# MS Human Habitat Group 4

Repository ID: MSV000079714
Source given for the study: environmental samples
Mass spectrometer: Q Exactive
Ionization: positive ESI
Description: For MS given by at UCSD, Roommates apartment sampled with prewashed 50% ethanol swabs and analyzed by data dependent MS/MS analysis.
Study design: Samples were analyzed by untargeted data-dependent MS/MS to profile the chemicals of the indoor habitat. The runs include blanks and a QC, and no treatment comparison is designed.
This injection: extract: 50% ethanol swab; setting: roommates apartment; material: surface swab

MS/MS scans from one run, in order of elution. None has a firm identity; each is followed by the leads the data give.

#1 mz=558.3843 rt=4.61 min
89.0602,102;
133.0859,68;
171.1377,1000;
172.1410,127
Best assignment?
[M+NH4]+ of C26H52O11, probably CCCCCCCC(=O)OCCOCCOCCOCCOCCOCCOCCOCCOCCO. Class: Fatty Acyls.
Annotated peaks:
171.1377 = C10H19O2+ (piece *CCOC(=O)CCCCCCC)
89.0602 = C4H9O2+ (piece *CCOCCO)
Chance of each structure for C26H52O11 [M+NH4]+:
CCCCCCCC(=O)OCCOCCOCCOCCOCCOCCOCCOCCOCCO 74%
CCCCC(CC)C(=O)OCCOCCOCCOCCOCCOCCOCCOCCOCCO 5%
something else 21%

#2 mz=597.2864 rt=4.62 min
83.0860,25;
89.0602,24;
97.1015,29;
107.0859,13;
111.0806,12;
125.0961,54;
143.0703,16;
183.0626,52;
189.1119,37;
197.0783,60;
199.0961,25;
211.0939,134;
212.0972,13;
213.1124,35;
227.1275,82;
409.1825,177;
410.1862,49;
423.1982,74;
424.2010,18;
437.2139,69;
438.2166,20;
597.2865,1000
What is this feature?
Tentative composition C28H46NaO12+.
Annotated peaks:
597.2865 = C28H46NaO12+ (precursor)
437.2139 = C21H34NaO8+ (C7H12O4 lost)
423.1982 = C20H32NaO8+ (C8H14O4 lost)
409.1825 = C19H30NaO8+ (C9H16O4 lost)
227.1275 = C12H19O4+
213.1124 = C11H17O4+
211.0939 = C9H16NaO4+
199.0961 = C10H15O4+
197.0783 = C8H14NaO4+
189.1119 = C9H17O4+
183.0626 = C7H12NaO4+
143.0703 = C7H11O3+
125.0961 = C8H13O+
111.0806 = C7H11O+
107.0859 = C8H11+
97.1015 = C7H13+
89.0602 = C4H9O2+
83.0860 = C6H11+

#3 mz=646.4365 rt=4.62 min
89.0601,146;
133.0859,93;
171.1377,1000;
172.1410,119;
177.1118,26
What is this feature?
[M+NH4]+ of C30H60O13, probably CCCCCCCC(=O)OCCOCCOCCOCCOCCOCCOCCOCCOCCOCCOCCO.
Annotated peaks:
171.1377 = C10H19O2+ (piece *CCOC(=O)CCCCCCC)
89.0601 = C4H9O2+ (piece *CCOCCO)
Chance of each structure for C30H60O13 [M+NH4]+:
CCCCCCCC(=O)OCCOCCOCCOCCOCCOCCOCCOCCOCCOCCOCCO 73%
CCCCC(CC)C(=O)OCCOCCOCCOCCOCCOCCOCCOCCOCCOCCOCCO 7%
something else 20%

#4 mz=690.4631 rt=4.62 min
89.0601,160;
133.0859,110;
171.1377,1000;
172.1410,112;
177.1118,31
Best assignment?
[M+NH4]+ of C32H64O14, probably CCCCCCCC(=O)OCCOCCOCCOCCOCCOCCOCCOCCOCCOCCOCCOCCO. Class: Fatty Acyls.
Annotated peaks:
171.1377 = C10H19O2+ (piece *CCOC(=O)CCCCCCC)
89.0601 = C4H9O2+ (piece *CCOCCO)
Chance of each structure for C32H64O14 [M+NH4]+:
CCCCCCCC(=O)OCCOCCOCCOCCOCCOCCOCCOCCOCCOCCOCCOCCO 77%
something else 23%

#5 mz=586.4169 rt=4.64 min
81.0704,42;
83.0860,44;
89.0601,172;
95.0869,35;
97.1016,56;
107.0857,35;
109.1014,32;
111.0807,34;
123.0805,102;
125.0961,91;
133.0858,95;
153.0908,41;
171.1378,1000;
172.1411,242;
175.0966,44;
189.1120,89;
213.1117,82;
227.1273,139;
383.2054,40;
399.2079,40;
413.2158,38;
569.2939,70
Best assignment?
Fragments with one fitting formula: 125.0961 C8H13O+, 123.0805 C8H11O+, 97.1016 C7H13+, 89.0601 C4H9O2+. Often a marker: 89.0601 (polyethylene glycol unit); isomers are possible. Formula candidates: C28H60NO11+, score 0.10.

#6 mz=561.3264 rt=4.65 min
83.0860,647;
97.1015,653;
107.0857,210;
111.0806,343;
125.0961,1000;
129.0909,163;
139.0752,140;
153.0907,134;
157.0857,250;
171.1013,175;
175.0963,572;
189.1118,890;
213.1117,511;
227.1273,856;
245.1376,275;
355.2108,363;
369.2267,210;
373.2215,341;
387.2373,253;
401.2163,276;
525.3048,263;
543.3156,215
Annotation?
Tentative composition C28H49O11+.
Annotated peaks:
543.3156 = C28H47O10+ (H2O lost)
525.3048 = C28H45O9+ (2 H2O lost)
401.2163 = C20H33O8+ (C8H16O3 lost)
387.2373 = C20H35O7+ (C8H14O4 lost)
373.2215 = C19H33O7+ (C9H16O4 lost)
369.2267 = C20H33O6+ (C8H16O5 lost)
355.2108 = C19H31O6+
245.1376 = C12H21O5+
227.1273 = C12H19O4+
213.1117 = C11H17O4+
189.1118 = C9H17O4+
175.0963 = C8H15O4+
171.1013 = C9H15O3+
157.0857 = C8H13O3+
153.0907 = C9H13O2+
139.0752 = C8H11O2+
129.0909 = C7H13O2+
125.0961 = C8H13O+
111.0806 = C7H11O+
107.0857 = C8H11+
97.1015 = C7H13+
83.0860 = C6H11+

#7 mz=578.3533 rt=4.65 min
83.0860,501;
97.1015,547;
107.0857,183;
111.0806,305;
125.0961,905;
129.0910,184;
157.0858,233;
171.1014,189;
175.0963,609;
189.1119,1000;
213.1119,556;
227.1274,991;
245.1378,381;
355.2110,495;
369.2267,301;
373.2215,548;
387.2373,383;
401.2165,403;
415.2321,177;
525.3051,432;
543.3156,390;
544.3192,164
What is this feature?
Tentative composition C28H52NO11+.
Annotated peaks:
543.3156 = C28H47O10+ (H2O + NH3 lost)
525.3051 = C28H45O9+ (2 H2O + NH3 lost)
415.2321 = C21H35O8+ (C7H17NO3 lost)
401.2165 = C20H33O8+ (C8H19NO3 lost)
387.2373 = C20H35O7+ (C8H17NO4 lost)
373.2215 = C19H33O7+
369.2267 = C20H33O6+
355.2110 = C19H31O6+
245.1378 = C12H21O5+
227.1274 = C12H19O4+
213.1119 = C11H17O4+
189.1119 = C9H17O4+
175.0963 = C8H15O4+
171.1014 = C9H15O3+
157.0858 = C8H13O3+
129.0910 = C7H13O2+
125.0961 = C8H13O+
111.0806 = C7H11O+
107.0857 = C8H11+
97.1015 = C7H13+
83.0860 = C6H11+

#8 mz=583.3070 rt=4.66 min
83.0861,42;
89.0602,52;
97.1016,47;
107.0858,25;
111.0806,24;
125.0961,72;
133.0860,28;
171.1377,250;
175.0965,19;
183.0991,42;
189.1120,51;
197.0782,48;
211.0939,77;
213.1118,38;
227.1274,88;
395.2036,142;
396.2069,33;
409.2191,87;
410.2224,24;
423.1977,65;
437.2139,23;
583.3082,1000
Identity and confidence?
Tentative composition C28H48NaO11+.
Annotated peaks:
583.3082 = C28H48NaO11+ (precursor)
437.2139 = C21H34NaO8+ (C7H14O3 lost)
423.1977 = C20H32NaO8+ (C8H16O3 lost)
409.2191 = C20H34NaO7+ (C8H14O4 lost)
395.2036 = C19H32NaO7+ (C9H16O4 lost)
227.1274 = C12H19O4+
213.1118 = C11H17O4+
211.0939 = C9H16NaO4+
197.0782 = C8H14NaO4+
189.1120 = C9H17O4+
183.0991 = C8H16NaO3+
175.0965 = C8H15O4+
171.1377 = C10H19O2+
125.0961 = C8H13O+
111.0806 = C7H11O+
107.0858 = C8H11+
97.1016 = C7H13+
89.0602 = C4H9O2+
83.0861 = C6H11+

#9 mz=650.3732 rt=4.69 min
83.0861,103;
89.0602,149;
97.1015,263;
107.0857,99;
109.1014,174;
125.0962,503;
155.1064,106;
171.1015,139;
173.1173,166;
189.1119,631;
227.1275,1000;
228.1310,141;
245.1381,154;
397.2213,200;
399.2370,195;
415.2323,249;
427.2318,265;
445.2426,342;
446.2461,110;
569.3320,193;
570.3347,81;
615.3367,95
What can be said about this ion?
Tentative composition C31H56NO13+.
Annotated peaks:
615.3367 = C31H51O12+ (H2O + NH3 lost)
569.3320 = C30H49O10+ (CH7NO3 lost)
445.2426 = C22H37O9+
427.2318 = C22H35O8+
415.2323 = C21H35O8+
399.2370 = C21H35O7+
397.2213 = C21H33O7+
245.1381 = C12H21O5+
227.1275 = C12H19O4+
189.1119 = C9H17O4+
173.1173 = C9H17O3+
171.1015 = C9H15O3+
155.1064 = C9H15O2+
125.0962 = C8H13O+
109.1014 = C8H13+
107.0857 = C8H11+
97.1015 = C7H13+
89.0602 = C4H9O2+
83.0861 = C6H11+

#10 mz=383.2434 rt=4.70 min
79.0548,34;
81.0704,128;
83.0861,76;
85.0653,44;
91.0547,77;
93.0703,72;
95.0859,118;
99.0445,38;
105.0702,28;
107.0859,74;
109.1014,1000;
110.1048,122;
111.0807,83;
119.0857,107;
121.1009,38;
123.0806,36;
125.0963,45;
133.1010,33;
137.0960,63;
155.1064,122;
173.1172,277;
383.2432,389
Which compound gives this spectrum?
Tentative composition C21H35O6+.
Annotated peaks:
383.2432 = C21H35O6+ (precursor)
173.1172 = C9H17O3+
155.1064 = C9H15O2+
137.0960 = C9H13O+
125.0963 = C8H13O+
119.0857 = C9H11+
111.0807 = C7H11O+
109.1014 = C8H13+
107.0859 = C8H11+
95.0859 = C7H11+
93.0703 = C7H9+
91.0547 = C7H7+
85.0653 = C5H9O+
83.0861 = C6H11+
81.0704 = C6H9+

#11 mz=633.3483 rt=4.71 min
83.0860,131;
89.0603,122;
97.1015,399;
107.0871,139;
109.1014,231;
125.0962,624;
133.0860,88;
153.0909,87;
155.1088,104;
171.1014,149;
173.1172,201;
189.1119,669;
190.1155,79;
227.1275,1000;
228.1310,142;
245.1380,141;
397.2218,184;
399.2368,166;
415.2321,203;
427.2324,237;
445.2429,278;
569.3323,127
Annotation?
Tentative composition C31H53O13+. Another ion of the same compound would help confirm this.
Annotated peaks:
569.3323 = C30H49O10+ (CH2O2 + H2O lost)
445.2429 = C22H37O9+ (C9H16O4 lost)
427.2324 = C22H35O8+
415.2321 = C21H35O8+
399.2368 = C21H35O7+
397.2218 = C21H33O7+
245.1380 = C12H21O5+
227.1275 = C12H19O4+
189.1119 = C9H17O4+
173.1172 = C9H17O3+
171.1014 = C9H15O3+
153.0909 = C9H13O2+
125.0962 = C8H13O+
109.1014 = C8H13+
97.1015 = C7H13+
89.0603 = C4H9O2+
83.0860 = C6H11+

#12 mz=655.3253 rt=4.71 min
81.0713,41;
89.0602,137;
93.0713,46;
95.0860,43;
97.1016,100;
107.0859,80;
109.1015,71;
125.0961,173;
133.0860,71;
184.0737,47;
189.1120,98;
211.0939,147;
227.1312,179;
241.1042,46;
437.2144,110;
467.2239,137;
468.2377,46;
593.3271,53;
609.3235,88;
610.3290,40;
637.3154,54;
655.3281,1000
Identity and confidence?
Mass differences fit H2O to 637.3154. Fragments with one fitting formula: 125.0961 C8H13O+, 109.1015 C8H13+, 107.0859 C8H11+, 97.1016 C7H13+, 95.0860 C7H11+, 89.0602 C4H9O2+. Often a marker: 89.0602 (polyethylene glycol unit); isomers are possible.

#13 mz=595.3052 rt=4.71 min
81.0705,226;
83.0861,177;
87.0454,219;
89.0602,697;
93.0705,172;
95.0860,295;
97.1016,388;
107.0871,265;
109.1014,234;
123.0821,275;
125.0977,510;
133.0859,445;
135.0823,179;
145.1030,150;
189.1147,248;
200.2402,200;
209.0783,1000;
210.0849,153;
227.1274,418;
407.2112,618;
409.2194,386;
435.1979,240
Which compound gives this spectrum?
Fragments with one fitting formula: 109.1014 C8H13+, 97.1016 C7H13+, 95.0860 C7H11+, 93.0705 C7H9+, 89.0602 C4H9O2+, 83.0861 C6H11+, 81.0705 C6H9+. Often a marker: 89.0602 (polyethylene glycol unit); isomers are possible.

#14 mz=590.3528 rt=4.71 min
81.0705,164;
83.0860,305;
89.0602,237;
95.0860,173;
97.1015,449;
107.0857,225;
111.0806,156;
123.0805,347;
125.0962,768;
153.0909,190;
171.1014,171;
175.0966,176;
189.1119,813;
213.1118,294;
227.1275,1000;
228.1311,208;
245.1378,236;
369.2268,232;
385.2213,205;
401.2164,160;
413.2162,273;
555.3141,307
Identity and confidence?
Formula candidates: C29H52NO11+, score 0.74. If C29H52NO11+: main product ions: 413.2162 C21H33O8+, 401.2164 C20H33O8+, 385.2213 C20H33O7+, 369.2268 C20H33O6+, 245.1378 C12H21O5+, 227.1275 C12H19O4+, 213.1118 C11H17O4+, 189.1119 C9H17O4+, 175.0966 C8H15O4+, 171.1014 C9H15O3+, 153.0909 C9H13O2+, 125.0962 C8H13O+, 123.0805 C8H11O+, 111.0806 C7H11O+, 107.0857 C8H11+, 97.1015 C7H13+, 95.0860 C7H11+, 89.0602 C4H9O2+, 83.0860 C6H11+, 81.0705 C6H9+.

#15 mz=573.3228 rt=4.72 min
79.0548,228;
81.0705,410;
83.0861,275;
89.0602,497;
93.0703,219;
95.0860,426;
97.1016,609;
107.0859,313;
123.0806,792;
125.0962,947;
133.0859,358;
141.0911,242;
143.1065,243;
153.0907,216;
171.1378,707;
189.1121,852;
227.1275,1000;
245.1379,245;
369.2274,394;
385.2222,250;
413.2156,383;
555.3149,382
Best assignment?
Mass differences fit H2O to 555.3149. Fragments with one fitting formula: 141.0911 C8H13O2+, 125.0962 C8H13O+, 123.0806 C8H11O+, 107.0859 C8H11+, 97.1016 C7H13+, 95.0860 C7H11+, 93.0703 C7H9+, 89.0602 C4H9O2+, 83.0861 C6H11+, 81.0705 C6H9+, 79.0548 C6H7+. Often a marker: 89.0602 (polyethylene glycol unit); isomers are possible.

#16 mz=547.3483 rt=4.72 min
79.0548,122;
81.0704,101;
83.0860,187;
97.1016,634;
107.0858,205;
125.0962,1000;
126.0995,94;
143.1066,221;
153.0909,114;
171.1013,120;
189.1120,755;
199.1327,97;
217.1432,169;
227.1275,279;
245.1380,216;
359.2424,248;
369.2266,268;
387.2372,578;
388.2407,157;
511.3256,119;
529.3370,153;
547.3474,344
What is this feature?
Likely formula C28H50O10 ([M+H]+, ion C28H51O10+).
Annotated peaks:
547.3474 = C28H51O10+ (precursor)
529.3370 = C28H49O9+ (H2O lost)
511.3256 = C28H47O8+ (2 H2O lost)
387.2372 = C20H35O7+ (C8H16O3 lost)
369.2266 = C20H33O6+ (C8H18O4 lost)
359.2424 = C19H35O6+ (C9H16O4 lost)
245.1380 = C12H21O5+
227.1275 = C12H19O4+
217.1432 = C11H21O4+
199.1327 = C11H19O3+
189.1120 = C9H17O4+
171.1013 = C9H15O3+
153.0909 = C9H13O2+
143.1066 = C8H15O2+
125.0962 = C8H13O+
107.0858 = C8H11+
97.1016 = C7H13+
83.0860 = C6H11+
81.0704 = C6H9+
79.0548 = C6H7+

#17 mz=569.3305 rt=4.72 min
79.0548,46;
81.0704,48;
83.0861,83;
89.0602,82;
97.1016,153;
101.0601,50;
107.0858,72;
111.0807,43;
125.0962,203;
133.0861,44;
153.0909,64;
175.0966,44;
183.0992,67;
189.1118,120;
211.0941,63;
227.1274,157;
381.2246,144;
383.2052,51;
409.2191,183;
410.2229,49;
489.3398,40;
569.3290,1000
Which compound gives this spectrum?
Tentative composition C28H50NaO10+.
Annotated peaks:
569.3290 = C28H50NaO10+ (precursor)
409.2191 = C20H34NaO7+ (C8H16O3 lost)
381.2246 = C19H34NaO6+ (C9H16O4 lost)
227.1274 = C12H19O4+
211.0941 = C9H16NaO4+
189.1118 = C9H17O4+
183.0992 = C8H16NaO3+
175.0966 = C8H15O4+
153.0909 = C9H13O2+
125.0962 = C8H13O+
111.0807 = C7H11O+
107.0858 = C8H11+
101.0601 = C5H9O2+
97.1016 = C7H13+
89.0602 = C4H9O2+
83.0861 = C6H11+
81.0704 = C6H9+
79.0548 = C6H7+

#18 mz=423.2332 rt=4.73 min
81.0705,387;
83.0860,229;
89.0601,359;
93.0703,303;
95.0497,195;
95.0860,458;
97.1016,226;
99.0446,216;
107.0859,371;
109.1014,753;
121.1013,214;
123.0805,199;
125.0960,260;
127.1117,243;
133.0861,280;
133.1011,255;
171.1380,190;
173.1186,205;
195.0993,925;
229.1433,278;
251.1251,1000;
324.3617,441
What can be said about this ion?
Fragments with one fitting formula: 171.1380 C10H19O2+, 127.1117 C8H15O+, 125.0960 C8H13O+, 123.0805 C8H11O+, 121.1013 C9H13+, 109.1014 C8H13+, 107.0859 C8H11+, 99.0446 C5H7O2+, 97.1016 C7H13+, 95.0860 C7H11+, 95.0497 C6H7O+, 93.0703 C7H9+, 89.0601 C4H9O2+, 83.0860 C6H11+, 81.0705 C6H9+. Often a marker: 89.0601 (polyethylene glycol unit); isomers are possible. Formula candidates: C21H36NaO7+, score 0.10.

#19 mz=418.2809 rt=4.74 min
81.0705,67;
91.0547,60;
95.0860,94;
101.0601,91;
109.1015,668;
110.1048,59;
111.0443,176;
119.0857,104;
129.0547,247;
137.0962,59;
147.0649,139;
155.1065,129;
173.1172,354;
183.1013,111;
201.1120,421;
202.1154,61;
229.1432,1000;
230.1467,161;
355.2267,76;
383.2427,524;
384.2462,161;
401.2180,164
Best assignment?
Tentative composition C21H40NO7+.
Annotated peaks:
383.2427 = C21H35O6+ (H2O + NH3 lost)
229.1432 = C12H21O4+ (C9H19NO3 lost)
201.1120 = C10H17O4+
183.1013 = C10H15O3+
173.1172 = C9H17O3+
155.1065 = C9H15O2+
147.0649 = C6H11O4+
137.0962 = C9H13O+
129.0547 = C6H9O3+
119.0857 = C9H11+
111.0443 = C6H7O2+
109.1015 = C8H13+
101.0601 = C5H9O2+
95.0860 = C7H11+
91.0547 = C7H7+
81.0705 = C6H9+

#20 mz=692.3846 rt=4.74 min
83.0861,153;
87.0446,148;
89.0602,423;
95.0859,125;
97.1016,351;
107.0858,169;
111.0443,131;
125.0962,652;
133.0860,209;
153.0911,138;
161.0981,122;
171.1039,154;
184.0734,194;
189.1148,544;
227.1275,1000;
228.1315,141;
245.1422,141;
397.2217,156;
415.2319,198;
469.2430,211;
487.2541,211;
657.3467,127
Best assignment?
Tentative composition C33H58NO14+. This scan alone may not settle the call.
Annotated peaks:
657.3467 = C33H53O13+ (H2O + NH3 lost)
487.2541 = C24H39O10+
469.2430 = C24H37O9+
415.2319 = C21H35O8+
397.2217 = C21H33O7+
245.1422 = C15H19NO2+•
227.1275 = C12H19O4+
189.1148 = C12H15NO+•
184.0734 = C9H12O4+•
171.1039 = C12H13N+•
153.0911 = C9H13O2+
125.0962 = C8H13O+
111.0443 = C6H7O2+
107.0858 = C8H11+
97.1016 = C7H13+
95.0859 = C7H11+
89.0602 = C4H9O2+
87.0446 = C4H7O2+
83.0861 = C6H11+

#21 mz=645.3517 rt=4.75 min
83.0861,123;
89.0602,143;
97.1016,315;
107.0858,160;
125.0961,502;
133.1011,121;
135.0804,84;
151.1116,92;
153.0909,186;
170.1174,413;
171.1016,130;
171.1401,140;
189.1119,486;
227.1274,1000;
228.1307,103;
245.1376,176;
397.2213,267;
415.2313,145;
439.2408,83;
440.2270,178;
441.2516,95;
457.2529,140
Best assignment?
Fragments with one fitting formula: 171.1016 C9H15O3+, 135.0804 C9H11O+, 125.0961 C8H13O+, 107.0858 C8H11+, 97.1016 C7H13+, 89.0602 C4H9O2+, 83.0861 C6H11+.

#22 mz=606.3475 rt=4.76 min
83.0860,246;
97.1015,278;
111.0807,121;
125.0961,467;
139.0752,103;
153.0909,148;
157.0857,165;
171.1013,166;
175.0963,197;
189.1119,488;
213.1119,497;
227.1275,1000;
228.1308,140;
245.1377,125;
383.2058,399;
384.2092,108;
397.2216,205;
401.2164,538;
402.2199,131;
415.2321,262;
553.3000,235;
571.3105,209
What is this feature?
Tentative composition C29H52NO12+.
Annotated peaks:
571.3105 = C29H47O11+ (H2O + NH3 lost)
553.3000 = C29H45O10+ (2 H2O + NH3 lost)
415.2321 = C21H35O8+ (C8H17NO4 lost)
401.2164 = C20H33O8+
397.2216 = C21H33O7+
383.2058 = C20H31O7+
245.1377 = C12H21O5+
227.1275 = C12H19O4+
213.1119 = C11H17O4+
189.1119 = C9H17O4+
175.0963 = C8H15O4+
171.1013 = C9H15O3+
157.0857 = C8H13O3+
153.0909 = C9H13O2+
139.0752 = C8H11O2+
125.0961 = C8H13O+
111.0807 = C7H11O+
97.1015 = C7H13+
83.0860 = C6H11+
